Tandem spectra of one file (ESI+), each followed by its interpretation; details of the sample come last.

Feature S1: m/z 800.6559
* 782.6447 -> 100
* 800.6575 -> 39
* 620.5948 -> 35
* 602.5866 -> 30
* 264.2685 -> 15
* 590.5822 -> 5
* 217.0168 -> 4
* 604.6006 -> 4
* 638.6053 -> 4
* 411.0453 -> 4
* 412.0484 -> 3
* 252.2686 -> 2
Ion formula C46H90NO9+; adduct and structure open. RT 14.2 min.

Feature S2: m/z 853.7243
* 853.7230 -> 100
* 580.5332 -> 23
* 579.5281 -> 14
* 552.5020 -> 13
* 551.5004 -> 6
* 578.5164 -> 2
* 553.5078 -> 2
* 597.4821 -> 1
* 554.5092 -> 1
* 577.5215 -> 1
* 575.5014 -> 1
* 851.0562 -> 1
Ion formula probably C53H98NaO6+. This ion alone may not settle the call. RT 11.4 min.

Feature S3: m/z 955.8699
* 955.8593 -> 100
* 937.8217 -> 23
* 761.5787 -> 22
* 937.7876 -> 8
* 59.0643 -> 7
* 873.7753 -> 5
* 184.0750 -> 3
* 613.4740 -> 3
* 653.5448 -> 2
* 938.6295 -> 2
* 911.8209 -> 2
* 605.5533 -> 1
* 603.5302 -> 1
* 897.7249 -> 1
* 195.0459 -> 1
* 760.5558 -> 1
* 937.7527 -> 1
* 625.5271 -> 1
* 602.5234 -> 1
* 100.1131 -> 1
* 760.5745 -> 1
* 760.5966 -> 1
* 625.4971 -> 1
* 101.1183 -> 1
Ion formula probably C61H115N2O5+. This ion alone may not settle the call. RT 11.1 min.

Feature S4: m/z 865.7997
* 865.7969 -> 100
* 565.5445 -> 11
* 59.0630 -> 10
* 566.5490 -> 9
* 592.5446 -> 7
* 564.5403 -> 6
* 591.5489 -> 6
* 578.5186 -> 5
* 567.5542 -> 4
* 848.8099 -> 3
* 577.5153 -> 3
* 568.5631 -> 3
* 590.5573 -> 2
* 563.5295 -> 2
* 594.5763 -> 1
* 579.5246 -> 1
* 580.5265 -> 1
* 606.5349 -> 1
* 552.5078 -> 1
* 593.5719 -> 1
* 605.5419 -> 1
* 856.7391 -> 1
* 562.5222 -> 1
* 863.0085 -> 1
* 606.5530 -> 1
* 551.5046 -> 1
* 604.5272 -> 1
Ion formula probably C53H105N2O6+. This ion alone may not settle the call. RT 11.1 min.
Peak assignments: 865.7969 C53H105N2O6+ precursor; 591.5489 C37H71N2O3+; 580.5265 C36H70NO4+; 578.5186 C36H68NO4+; 577.5153 C32H69N2O6+; 568.5631 C36H74NO3+; 566.5490 C36H72NO3+; 562.5222 C36H68NO3+; 551.5046 C35H67O4+

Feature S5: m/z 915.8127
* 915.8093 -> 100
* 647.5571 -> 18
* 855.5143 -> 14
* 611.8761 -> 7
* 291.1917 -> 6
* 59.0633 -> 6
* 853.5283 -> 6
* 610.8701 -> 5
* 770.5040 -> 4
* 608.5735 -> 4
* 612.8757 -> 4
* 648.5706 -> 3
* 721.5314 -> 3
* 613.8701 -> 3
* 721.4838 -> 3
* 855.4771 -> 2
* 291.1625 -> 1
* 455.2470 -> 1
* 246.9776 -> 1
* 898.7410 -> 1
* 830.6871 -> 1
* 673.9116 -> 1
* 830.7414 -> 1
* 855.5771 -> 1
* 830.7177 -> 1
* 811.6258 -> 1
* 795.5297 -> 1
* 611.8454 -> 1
Ion formula probably C57H107N2O6+. This ion alone may not settle the call. RT 14.6 min.

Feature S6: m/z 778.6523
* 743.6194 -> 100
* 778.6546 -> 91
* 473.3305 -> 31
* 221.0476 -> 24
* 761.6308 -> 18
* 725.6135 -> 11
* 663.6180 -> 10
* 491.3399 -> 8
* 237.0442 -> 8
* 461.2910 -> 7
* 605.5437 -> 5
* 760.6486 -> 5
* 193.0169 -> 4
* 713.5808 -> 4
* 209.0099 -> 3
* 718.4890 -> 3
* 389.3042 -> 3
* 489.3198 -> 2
Ion formula probably C47H88NO7+. The call may need more than this one scan. RT 13.6 min.
Peak assignments: 778.6546 C47H88NO7+ precursor; 761.6308 C47H85O7+; 760.6486 C47H86NO6+; 743.6194 C47H83O6+

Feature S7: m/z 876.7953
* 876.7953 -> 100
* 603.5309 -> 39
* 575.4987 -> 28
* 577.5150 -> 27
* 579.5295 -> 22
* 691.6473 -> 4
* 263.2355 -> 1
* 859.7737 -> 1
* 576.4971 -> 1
Ion formula probably C55H104NO6+. The selected precursor is its M+2 isotope peak. RT 15.2 min.

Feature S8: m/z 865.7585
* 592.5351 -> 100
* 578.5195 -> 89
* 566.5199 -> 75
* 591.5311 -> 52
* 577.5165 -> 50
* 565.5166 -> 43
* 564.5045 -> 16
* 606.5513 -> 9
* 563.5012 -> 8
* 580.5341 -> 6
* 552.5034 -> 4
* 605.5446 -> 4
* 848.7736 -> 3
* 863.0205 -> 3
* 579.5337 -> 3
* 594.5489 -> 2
Ion formula C55H102NaO5+; adduct and structure open. This ion alone may not settle the call. RT 10.8 min.

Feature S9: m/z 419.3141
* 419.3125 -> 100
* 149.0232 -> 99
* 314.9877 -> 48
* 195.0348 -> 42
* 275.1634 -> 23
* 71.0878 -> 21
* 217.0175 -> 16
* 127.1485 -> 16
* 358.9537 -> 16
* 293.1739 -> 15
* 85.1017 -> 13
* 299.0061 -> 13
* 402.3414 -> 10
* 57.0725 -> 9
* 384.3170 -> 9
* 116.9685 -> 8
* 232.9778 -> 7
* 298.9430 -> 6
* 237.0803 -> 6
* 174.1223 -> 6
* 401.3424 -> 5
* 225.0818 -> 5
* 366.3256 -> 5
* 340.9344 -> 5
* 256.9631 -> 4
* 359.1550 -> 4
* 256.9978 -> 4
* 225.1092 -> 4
Likely Diisononyl phthalate, CC(C)CCCCCCOC(=O)c1ccccc1C(=O)OCCCCCCC(C)C or a close isomer (C26H42O4, [M+H]+). RT 12.9 min.
Peak assignments: 419.3125 C26H43O4+ precursor; 293.1739 C17H25O4+; 275.1634 C17H23O3+; 149.0232 C8H5O3+; 127.1485 C9H19+; 85.1017 C6H13+
Possible structures for C26H42O4 [M+H]+ (probability): Diisononyl phthalate, CC(C)CCCCCCOC(=O)c1ccccc1C(=O)OCCCCCCC(C)C 27%; Bis(3,5,5-trimethylhexyl) phthalate, CC(CCOC(=O)c1ccccc1C(=O)OCCC(C)CC(C)(C)C)CC(C)(C)C 7%; Dinonyl phthalate, CCCCCCCCCOC(=O)c1ccccc1C(=O)OCCCCCCCCC 4%; not listed 62%

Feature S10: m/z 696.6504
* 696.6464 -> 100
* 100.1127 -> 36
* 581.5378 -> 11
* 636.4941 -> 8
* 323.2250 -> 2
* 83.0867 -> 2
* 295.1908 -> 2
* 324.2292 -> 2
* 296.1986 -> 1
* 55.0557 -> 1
Ion formula probably C43H86NO5+. RT 14.6 min.
Peak assignments: 696.6464 C43H86NO5+ precursor; 295.1908 C17H27O4+; 100.1127 C6H14N+
Possible structures for C43H85NO5 [M+H]+ (probability): CC(C)CCC(COC(=O)CCCCCCCC(CCCCCCCC(=O)OCC(CCC(C)C)C(C)C)OCCCCN(C)C)C(C)C 12%; CCCCCCCCCCCCCCCCCC(=O)OCC(COCCN(CC)CC)OC(=O)CCCCCCCCCCCCCCC (in silico) 4%; not listed 84%

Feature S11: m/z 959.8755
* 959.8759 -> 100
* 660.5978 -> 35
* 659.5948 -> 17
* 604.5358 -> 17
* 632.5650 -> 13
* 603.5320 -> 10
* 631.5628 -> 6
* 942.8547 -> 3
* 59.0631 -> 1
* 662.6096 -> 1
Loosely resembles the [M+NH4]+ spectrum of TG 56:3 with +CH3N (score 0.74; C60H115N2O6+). RT 11.0 min.

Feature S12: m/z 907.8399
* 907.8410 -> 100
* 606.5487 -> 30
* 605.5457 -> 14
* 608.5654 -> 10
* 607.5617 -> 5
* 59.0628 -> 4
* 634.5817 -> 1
Ion formula probably C56H111N2O6+. This ion alone may not settle the call. RT 15.4 min.
Peak assignments: 907.8410 C56H111N2O6+ precursor; 608.5654 C38H74NO4+; 606.5487 C38H72NO4+; 605.5457 C34H73N2O6+

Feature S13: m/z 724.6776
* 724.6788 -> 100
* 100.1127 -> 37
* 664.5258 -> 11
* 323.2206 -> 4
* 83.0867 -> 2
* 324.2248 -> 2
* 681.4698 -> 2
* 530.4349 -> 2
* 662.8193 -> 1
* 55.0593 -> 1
Candidate ion formulas, none certain: C45H90NO5+ 0.71. If C45H90NO5+: fragment formulas: 323.2206 C19H31O4+, 83.0867 C6H11+. RT 14.4 min.

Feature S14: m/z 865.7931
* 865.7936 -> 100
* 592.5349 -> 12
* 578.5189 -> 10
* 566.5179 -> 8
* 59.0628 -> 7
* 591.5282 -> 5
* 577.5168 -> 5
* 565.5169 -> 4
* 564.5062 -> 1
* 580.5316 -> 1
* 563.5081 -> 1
Ion formula probably C53H105N2O6+. This ion alone may not settle the call. RT 15.2 min.

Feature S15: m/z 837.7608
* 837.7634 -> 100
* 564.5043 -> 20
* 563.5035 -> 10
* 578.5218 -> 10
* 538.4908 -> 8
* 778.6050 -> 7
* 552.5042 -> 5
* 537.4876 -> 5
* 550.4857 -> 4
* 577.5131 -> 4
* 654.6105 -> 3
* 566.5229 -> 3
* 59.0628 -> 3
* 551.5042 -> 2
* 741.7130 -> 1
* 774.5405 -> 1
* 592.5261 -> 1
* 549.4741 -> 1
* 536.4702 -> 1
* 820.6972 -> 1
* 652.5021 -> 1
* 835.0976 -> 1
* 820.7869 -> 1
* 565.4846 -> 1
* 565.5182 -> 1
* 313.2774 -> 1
Ion formula C51H101N2O6+; adduct and structure open. This ion alone may not settle the call. RT 15.0 min.

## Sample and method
Organism or sample type: Mus musculus
Treatment: high-fat diet (54% kcal lard)
Strain: BTBR
Genotype: ob/+ heterozygote
Time: 36 weeks of age
Material: sciatic nerve
Method: QTOF positive mode
Study: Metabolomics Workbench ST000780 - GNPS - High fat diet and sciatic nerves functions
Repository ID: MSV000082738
